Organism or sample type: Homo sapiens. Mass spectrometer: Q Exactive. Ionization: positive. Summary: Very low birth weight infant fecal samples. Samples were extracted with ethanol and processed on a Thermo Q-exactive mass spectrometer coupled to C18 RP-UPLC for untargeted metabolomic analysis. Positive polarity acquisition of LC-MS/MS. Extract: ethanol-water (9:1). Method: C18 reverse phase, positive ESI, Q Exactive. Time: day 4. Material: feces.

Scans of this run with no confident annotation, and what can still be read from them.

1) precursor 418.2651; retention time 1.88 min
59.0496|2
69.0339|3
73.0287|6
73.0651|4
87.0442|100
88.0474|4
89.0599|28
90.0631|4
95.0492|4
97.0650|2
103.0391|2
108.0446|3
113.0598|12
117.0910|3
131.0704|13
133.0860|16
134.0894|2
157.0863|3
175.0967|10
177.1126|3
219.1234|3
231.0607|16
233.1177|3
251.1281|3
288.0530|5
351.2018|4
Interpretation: Peaks explained: 133.0860 C6H13O3+, 131.0704 C6H11O3+, 89.0599 C4H9O2+, 87.0442 C4H7O2+. Likely formula C17H36O10 ([M+NH4]+, ion C17H40NO10+). Confidence 0.76.
Possible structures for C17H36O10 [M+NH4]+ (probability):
COC(O)COCCOCCOCCOCCOCCOCCOCCO: 0.17
not listed: 0.83

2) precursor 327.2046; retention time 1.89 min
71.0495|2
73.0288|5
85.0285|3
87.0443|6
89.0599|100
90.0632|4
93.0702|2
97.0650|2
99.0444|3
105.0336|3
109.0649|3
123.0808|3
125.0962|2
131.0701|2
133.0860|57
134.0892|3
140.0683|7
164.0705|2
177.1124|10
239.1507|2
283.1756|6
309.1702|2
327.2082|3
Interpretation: Low-mass fragments fit 89.0599 C4H9O2+, 87.0443 C4H7O2+. Often a marker: 89.0599 (polyethylene glycol unit); isomers are possible. Formula: undetermined. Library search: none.

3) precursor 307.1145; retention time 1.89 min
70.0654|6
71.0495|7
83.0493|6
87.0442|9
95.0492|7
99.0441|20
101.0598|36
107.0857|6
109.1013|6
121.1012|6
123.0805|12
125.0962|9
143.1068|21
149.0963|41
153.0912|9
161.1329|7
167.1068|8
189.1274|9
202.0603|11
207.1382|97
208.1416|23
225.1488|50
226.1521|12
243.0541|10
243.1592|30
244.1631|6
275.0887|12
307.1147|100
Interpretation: Neutral losses: CH4O to 275.0887. Low-mass fragments fit 149.0963 C10H13O+, 121.1012 C9H13+, 87.0442 C4H7O2+, 71.0495 C4H7O+, 70.0654 C4H8N+. Formula: undetermined. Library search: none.

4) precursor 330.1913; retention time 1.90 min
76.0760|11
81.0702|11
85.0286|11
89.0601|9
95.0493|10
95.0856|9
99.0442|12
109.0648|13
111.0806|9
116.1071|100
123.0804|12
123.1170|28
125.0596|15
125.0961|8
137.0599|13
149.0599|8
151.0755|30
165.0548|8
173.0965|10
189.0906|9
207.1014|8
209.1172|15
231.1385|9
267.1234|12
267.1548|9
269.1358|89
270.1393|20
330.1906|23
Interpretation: Tentative composition C16H28NO6+. Confidence 0.85.

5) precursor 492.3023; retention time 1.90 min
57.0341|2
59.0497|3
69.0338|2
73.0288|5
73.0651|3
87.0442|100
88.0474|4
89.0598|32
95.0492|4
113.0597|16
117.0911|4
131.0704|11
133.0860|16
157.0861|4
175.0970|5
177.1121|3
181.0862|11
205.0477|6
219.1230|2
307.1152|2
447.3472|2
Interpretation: Tentatively OCCOCCOCCOCCOCCOOCCOCCOCCOCCOCCO or a related isomer (C20H42O12, [M+NH4]+). Class: Organooxygen compounds. Confidence 0.52.
Possible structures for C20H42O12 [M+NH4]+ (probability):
OCCOCCOCCOCCOCCOOCCOCCOCCOCCOCCO: 0.20
not listed: 0.80

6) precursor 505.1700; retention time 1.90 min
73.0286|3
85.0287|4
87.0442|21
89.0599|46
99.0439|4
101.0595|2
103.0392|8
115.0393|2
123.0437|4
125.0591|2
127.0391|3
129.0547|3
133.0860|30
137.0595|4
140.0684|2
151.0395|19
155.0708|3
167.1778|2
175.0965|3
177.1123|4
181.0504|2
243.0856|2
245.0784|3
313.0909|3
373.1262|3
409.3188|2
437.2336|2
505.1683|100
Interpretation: Tentative composition C23H30NaO11+. This ion alone may not settle the call. Confidence 0.65.

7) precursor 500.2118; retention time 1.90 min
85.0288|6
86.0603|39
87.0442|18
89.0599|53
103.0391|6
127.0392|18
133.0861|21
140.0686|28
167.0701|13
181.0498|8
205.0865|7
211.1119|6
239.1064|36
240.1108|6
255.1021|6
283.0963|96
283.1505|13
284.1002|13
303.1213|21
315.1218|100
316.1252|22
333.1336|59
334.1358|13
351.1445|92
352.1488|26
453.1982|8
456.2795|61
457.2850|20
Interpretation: Peaks explained: 351.1445 C18H23O7+, 333.1336 C18H21O6+, 239.1064 C16H15O2+, 89.0599 C4H9O2+. The ion is C23H34NO11+.

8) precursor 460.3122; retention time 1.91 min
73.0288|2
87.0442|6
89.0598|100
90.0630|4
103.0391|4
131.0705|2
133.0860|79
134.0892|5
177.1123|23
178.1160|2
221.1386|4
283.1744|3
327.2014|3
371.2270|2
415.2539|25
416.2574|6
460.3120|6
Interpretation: Neutral losses: C2H7N to 415.2539. Fragments: 415.2539 C18H39O10+, 133.0860 C6H13O3+, 89.0598 C4H9O2+. Tentatively PEG-10EO, CCOCCOCCOCCOCCOCCOCCOCCOCCOCCO (C20H42O10, [M+NH4]+). Class: Organooxygen compounds. Confidence 0.55.
Possible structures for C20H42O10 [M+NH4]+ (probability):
PEG-10EO, CCOCCOCCOCCOCCOCCOCCOCCOCCOCCO: 0.55
not listed: 0.45

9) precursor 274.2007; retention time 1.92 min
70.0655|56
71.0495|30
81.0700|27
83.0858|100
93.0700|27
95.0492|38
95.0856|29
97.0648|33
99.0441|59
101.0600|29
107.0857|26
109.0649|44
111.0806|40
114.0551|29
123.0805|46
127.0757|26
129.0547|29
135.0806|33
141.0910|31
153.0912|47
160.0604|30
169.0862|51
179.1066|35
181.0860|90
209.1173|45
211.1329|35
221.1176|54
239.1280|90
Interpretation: Fragments: 123.0805 C8H11O+, 111.0806 C7H11O+, 109.0649 C7H9O+, 99.0441 C5H7O2+, 95.0492 C6H7O+, 83.0858 C6H11+. Tentative composition C14H28NO4+. Confidence 0.81.

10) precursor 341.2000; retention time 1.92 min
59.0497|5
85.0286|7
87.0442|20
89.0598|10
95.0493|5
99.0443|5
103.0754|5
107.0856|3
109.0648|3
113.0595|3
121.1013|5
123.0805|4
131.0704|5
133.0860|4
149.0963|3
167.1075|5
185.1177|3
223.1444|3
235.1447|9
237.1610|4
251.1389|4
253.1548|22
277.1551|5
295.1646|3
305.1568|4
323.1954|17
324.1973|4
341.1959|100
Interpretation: Low-mass fragments fit 99.0443 C5H7O2+, 89.0598 C4H9O2+, 87.0442 C4H7O2+, 85.0286 C4H5O2+, 59.0497 C3H7O+. Often a marker: 89.0598 (polyethylene glycol unit); isomers are possible. Formula: undetermined. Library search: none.

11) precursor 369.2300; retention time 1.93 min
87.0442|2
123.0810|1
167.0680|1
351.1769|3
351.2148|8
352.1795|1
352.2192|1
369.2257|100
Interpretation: Low-mass fragments fit 123.0810 C8H11O+, 87.0442 C4H7O2+. Formula: undetermined. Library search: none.

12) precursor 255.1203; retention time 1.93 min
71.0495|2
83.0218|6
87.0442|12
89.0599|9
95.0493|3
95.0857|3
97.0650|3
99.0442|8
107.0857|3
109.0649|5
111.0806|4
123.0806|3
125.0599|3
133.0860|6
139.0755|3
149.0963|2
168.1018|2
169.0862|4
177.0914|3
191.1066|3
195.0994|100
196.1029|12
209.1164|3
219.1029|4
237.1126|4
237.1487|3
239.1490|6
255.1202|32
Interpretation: Neutral losses: C2H4O2 to 195.0994. Tentative composition C11H20NaO5+. Confidence 0.74.

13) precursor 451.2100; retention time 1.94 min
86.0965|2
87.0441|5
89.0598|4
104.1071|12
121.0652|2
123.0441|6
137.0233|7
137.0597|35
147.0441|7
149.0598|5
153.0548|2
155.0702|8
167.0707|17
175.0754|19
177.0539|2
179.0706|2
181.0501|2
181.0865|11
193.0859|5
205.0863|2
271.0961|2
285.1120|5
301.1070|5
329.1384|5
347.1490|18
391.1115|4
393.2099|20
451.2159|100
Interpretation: Low-mass fragments fit 121.0652 C8H9O+, 104.1071 C5H14NO+, 89.0598 C4H9O2+, 87.0441 C4H7O2+, 86.0965 C5H12N+. Often a marker: 104.1071 (choline); isomers are possible. Formula: undetermined. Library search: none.

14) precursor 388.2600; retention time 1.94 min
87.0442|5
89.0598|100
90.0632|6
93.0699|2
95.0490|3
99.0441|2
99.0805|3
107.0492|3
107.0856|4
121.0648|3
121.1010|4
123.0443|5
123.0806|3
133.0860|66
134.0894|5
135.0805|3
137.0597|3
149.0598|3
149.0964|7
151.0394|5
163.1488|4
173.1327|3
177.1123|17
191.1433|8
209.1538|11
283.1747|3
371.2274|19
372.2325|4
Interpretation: Low-mass fragments fit 149.0964 C10H13O+, 89.0598 C4H9O2+, 87.0442 C4H7O2+. Often a marker: 89.0598 (polyethylene glycol unit); isomers are possible. Formula: undetermined. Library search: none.

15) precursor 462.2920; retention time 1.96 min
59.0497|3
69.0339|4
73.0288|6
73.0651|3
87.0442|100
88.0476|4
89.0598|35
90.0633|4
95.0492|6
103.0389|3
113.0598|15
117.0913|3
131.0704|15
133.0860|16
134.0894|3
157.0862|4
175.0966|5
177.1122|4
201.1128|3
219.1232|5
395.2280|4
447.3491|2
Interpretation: Peaks explained: 133.0860 C6H13O3+, 89.0598 C4H9O2+, 87.0442 C4H7O2+. Likely formula C19H40O11 ([M+NH4]+, ion C19H44NO11+). Class: Organooxygen compounds. Confidence 0.75.
Possible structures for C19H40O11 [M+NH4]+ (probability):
COC(O)COCCOCCOCCOCCOCCOCCOCCOCCO: 0.18
OCCOCCOCCOCCOCCOCCOCCOCCOCCOCO: 0.05
not listed: 0.77
